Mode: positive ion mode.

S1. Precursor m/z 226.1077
[226.108,100] <C11H16NO4+ precursor>;
[126.055,72] <C6H8NO2+>;
[100.112,44];
[210.076,26] <C10H12NO4+>;
[55.055,10] <C4H7+>;
[180.102,9] <C10H14NO2+>;
[180.805,7]
Annotation?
Best ion formula, uncertain: C11H16NO4+. Estimated probability 0.72. Elutes at 1.4 min.

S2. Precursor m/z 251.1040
[233.092,100] <C12H13N2O3+>;
[251.103,59] <C12H15N2O4+ precursor>;
[205.097,27] <C11H13N2O2+>;
[207.077,20] <C10H11N2O3+>;
[232.928,13];
[158.929,7];
[84.960,7];
[163.087,6] <C9H11N2O+>;
[81.070,6] <C6H9+>;
[84.007,6] <C3H2NO2+>
Identity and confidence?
Ion C12H15N2O4+, likely [M+H]+ of C12H14N2O4; structure open. Estimated probability 0.85. Elutes at 1.3 min.

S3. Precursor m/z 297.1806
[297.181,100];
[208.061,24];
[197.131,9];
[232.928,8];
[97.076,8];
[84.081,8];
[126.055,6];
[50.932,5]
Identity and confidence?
Best ion formula, uncertain: C15H25N2O4+. A better scan would help confirm this. Elutes at 1.4 min.

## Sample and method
Organism or sample type: Mus musculus
Mass spectrometer: Q Exactive
Study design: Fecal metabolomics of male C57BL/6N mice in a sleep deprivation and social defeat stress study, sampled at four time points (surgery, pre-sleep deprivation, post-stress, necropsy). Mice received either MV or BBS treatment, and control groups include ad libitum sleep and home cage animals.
Time: pre sleep deprivation
Latitude and longitude as deposited: 42.06 N, 87.67 W
Sleep: sleep deprivation
Extract: methanol-water (1:1)
Strain: C57BL/6N
Material: stool
Method: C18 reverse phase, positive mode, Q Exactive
Treatment: MV
Project: ONR Primary - Stool
Keywords: sleep, GNPS, ONR, Stool, Metabolomics
Accession: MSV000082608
